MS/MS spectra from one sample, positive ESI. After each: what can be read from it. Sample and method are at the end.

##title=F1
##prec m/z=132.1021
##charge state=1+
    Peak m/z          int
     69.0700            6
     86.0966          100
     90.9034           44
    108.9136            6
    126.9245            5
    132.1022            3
Tentatively Leucine, CC(C)CC(N)C(=O)O or a related isomer (C6H13NO2, [M+H]+). Class: Carboxylic acids and derivatives. Eluted at 4.1 min. Collision energy 57.
Candidates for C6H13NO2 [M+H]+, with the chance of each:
Leucine, CC(C)CC(N)C(=O)O, p=56%
Isoleucine, CCC(C)C(N)C(=O)O, p=10%
something else, p=34%
Assigned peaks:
69.0700: C5H9+ (CH5NO2 lost)
86.0966: C5H12N+ (CH2O2 lost)
132.1022: C6H14NO2+ (precursor)

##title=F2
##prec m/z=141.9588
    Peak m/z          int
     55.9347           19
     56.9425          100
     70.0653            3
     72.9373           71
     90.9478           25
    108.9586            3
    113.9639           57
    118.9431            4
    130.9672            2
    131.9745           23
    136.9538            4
Reads as inorganic or metal-containing ion. Eluted at 4.2 min. Collision energy 57.

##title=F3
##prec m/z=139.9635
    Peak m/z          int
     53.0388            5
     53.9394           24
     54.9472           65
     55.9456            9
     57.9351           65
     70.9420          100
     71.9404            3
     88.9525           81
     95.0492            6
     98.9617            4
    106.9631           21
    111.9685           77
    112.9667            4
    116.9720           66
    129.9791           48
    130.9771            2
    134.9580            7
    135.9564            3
Reads as inorganic or metal-containing ion. Eluted at 4.1 min. Collision energy 57.

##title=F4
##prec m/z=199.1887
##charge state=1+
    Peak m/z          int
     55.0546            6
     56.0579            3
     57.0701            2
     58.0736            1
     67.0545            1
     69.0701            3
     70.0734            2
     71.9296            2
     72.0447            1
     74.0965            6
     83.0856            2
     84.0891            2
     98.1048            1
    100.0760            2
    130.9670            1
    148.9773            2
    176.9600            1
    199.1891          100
Fragments with one fitting formula: 74.0965 C4H12N+. Eluted at 4.1 min. Collision energy 57.

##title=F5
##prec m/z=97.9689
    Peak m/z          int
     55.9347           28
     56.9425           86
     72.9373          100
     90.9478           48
Reads as inorganic or metal-containing ion. Eluted at 4.1 min. Collision energy 57.

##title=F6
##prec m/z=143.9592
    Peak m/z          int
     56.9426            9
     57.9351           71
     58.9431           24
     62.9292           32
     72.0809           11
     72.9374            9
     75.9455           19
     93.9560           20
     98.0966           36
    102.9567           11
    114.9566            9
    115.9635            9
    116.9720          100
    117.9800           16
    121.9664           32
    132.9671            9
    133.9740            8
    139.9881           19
Reads as inorganic or metal-containing ion. Eluted at 4.1 min. Collision energy 57.

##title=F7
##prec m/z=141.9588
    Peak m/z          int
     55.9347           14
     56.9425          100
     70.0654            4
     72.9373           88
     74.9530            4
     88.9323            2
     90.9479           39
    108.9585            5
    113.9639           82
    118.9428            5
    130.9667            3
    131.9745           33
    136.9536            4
Reads as inorganic or metal-containing ion. Eluted at 4.1 min. Collision energy 57.

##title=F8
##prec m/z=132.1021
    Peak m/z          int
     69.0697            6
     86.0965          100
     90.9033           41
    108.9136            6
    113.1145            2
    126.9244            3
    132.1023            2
Tentatively Leucine, CC(C)CC(N)C(=O)O or a related isomer (C6H13NO2, [M+H]+). Eluted at 4.1 min. Collision energy 57.
Candidates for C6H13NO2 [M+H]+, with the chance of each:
Leucine, CC(C)CC(N)C(=O)O, p=55%
Isoleucine, CCC(C)C(N)C(=O)O, p=10%
something else, p=35%
Assigned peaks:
69.0697: C5H9+ (CH5NO2 lost)
86.0965: C5H12N+ (CH2O2 lost)
132.1023: C6H14NO2+ (precursor)

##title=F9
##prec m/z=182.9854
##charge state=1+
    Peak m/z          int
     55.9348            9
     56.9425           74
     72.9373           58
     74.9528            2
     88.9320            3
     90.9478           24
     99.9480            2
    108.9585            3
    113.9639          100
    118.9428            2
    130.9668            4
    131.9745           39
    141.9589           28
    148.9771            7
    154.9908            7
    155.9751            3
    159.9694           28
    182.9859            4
Reads as inorganic or metal-containing ion. Eluted at 4.1 min. Collision energy 57.

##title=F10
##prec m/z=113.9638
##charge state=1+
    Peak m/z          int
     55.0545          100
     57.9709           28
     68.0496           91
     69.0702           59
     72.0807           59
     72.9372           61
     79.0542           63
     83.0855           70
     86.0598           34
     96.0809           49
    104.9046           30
Reads as iron adduct ion (FeC2H4NO+). This scan alone may not settle the call. Eluted at 4.1 min. Collision energy 57.

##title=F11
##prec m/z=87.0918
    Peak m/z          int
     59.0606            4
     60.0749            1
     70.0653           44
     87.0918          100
Likely formula C4H10N2 ([M+H]+, ion C4H11N2+). Eluted at 4.1 min. Collision energy 57.
Assigned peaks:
59.0606: C2H7N2+ (C2H4 lost)
70.0653: C4H8N+ (NH3 lost)
87.0918: C4H11N2+ (precursor)

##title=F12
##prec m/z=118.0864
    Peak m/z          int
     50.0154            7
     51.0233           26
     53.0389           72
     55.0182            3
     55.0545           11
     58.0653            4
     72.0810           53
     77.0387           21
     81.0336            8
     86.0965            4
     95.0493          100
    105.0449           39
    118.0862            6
Ion formula C5H12NO2+; adduct and structure open. The spectrum may be mixed. Eluted at 4.1 min. Collision energy 57.
Assigned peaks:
51.0233: C4H3+ (CH9NO2 lost)
53.0389: C4H5+ (CH7NO2 lost)
55.0545: C4H7+ (CH5NO2 lost)
58.0653: C3H8N+ (C2H4O2 lost)
72.0810: C4H10N+ (CH2O2 lost)
118.0862: C5H12NO2+ (precursor)

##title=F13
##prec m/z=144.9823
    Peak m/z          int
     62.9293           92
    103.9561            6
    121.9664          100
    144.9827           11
Reads as inorganic or metal-containing ion. Eluted at 4.1 min. Collision energy 57.

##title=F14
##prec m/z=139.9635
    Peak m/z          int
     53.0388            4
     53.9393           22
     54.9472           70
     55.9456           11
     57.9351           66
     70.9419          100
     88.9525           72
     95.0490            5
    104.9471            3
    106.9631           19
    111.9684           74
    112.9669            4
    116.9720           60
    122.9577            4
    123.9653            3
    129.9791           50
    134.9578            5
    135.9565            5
Reads as inorganic or metal-containing ion. Eluted at 4.2 min. Collision energy 57.

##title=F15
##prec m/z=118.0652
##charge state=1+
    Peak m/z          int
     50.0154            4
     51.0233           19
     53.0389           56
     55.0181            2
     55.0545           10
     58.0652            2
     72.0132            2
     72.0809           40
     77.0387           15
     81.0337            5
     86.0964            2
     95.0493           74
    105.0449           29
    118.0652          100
Ion formula C8H8N+; adduct and structure open. Eluted at 4.1 min. Collision energy 57.

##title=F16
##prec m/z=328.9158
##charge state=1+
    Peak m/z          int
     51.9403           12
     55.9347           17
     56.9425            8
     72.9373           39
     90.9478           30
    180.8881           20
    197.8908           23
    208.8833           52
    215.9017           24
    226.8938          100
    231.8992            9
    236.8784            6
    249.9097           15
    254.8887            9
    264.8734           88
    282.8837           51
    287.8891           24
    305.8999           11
Reads as inorganic or metal-containing ion. Eluted at 4.1 min. Collision energy 57.

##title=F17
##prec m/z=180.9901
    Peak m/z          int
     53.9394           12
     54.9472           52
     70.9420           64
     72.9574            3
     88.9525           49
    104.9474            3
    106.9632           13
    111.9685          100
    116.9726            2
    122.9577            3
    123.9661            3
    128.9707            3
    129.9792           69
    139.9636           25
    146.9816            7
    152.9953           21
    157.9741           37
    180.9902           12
Reads as inorganic or metal-containing ion. Eluted at 4.1 min. Collision energy 57.

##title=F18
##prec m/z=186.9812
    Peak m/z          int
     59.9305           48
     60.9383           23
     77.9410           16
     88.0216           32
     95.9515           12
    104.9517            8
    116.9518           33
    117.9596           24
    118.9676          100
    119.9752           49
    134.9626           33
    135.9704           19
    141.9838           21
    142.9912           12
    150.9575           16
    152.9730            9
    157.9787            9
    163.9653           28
Reads as inorganic or metal-containing ion. Eluted at 4.1 min. Collision energy 57.

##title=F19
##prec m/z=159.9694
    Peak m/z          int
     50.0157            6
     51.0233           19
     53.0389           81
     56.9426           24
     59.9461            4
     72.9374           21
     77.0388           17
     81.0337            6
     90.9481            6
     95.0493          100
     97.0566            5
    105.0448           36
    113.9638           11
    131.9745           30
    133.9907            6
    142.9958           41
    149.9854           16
Precursor loses CO to 131.9745, CH2O2 to 113.9638. Eluted at 4.1 min. Collision energy 57.

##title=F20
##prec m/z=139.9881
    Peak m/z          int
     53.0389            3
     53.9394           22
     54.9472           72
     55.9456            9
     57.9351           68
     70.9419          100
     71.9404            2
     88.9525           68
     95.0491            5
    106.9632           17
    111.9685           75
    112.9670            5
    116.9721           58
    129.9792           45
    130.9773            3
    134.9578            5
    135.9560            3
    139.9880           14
Reads as inorganic or metal-containing ion. The spectrum may be mixed. Eluted at 4.1 min. Collision energy 57.

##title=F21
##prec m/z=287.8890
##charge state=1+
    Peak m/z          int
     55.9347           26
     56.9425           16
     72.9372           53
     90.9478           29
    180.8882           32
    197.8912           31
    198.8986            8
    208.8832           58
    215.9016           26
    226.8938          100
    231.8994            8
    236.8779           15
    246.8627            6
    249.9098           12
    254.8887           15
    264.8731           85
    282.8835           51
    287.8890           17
Reads as inorganic or metal-containing ion. Eluted at 4.1 min. Collision energy 57.

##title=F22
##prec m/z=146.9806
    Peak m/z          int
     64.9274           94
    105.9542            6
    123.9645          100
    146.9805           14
Reads as inorganic or metal-containing ion. Eluted at 4.1 min. Collision energy 57.

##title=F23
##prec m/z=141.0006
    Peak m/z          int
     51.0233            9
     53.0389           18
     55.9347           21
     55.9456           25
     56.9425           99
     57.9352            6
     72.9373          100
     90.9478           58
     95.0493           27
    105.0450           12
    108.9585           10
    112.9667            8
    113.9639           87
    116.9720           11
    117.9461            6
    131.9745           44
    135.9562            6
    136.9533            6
Reads as inorganic or metal-containing ion. Eluted at 4.1 min. Collision energy 57.

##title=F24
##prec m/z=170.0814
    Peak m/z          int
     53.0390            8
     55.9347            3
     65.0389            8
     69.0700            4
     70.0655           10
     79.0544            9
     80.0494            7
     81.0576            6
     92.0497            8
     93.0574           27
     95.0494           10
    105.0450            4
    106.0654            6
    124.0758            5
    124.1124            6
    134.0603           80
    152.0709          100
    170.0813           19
[M+H]+ of C8H11NO3, probably pyridoxine, Cc1ncc(CO)c(CO)c1O. Class: Pyridines and derivatives. The spectrum may be mixed. Eluted at 4.1 min. Collision energy 57.
Candidates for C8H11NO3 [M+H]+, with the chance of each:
pyridoxine, Cc1ncc(CO)c(CO)c1O, p=88%
something else, p=12%
Assigned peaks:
53.0390: C4H5+ (C4H7NO3 lost)
65.0389: C5H5+ (C3H7NO3 lost)
70.0655: C4H8N+ (C4H4O3 lost)
79.0544: C6H7+ (C2H5NO3 lost)
80.0494: C5H6N+ (C3H6O3 lost)
92.0497: C6H6N+ (C2H6O3 lost)
93.0574: C6H7N+•
95.0494: C6H7O+ (C2H5NO2 lost)
106.0654: C7H8N+ (CH2O2 + H2O lost)
124.0758: C7H10NO+ (CH2O2 lost)
134.0603: C8H8NO+ (2 H2O lost)
152.0709: C8H10NO2+ (H2O lost)
170.0813: C8H12NO3+ (precursor)

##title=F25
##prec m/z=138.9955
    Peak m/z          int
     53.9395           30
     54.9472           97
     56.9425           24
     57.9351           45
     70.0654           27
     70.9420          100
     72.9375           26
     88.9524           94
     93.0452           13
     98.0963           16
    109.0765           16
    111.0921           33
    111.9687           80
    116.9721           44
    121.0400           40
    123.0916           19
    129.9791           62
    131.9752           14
Reads as inorganic or metal-containing ion. Eluted at 4.1 min. Collision energy 57.

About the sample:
Species named by the depositors: Eggerthella lenta
Acquired on: Thermo Q Exactive HF hybrid Orbitrap
Sample: material: Bacterial culture supernatant; chromatography: HILIC; ACQUITY UPLC BEH Amide (150 x 2.1mm,1.7um)
Project: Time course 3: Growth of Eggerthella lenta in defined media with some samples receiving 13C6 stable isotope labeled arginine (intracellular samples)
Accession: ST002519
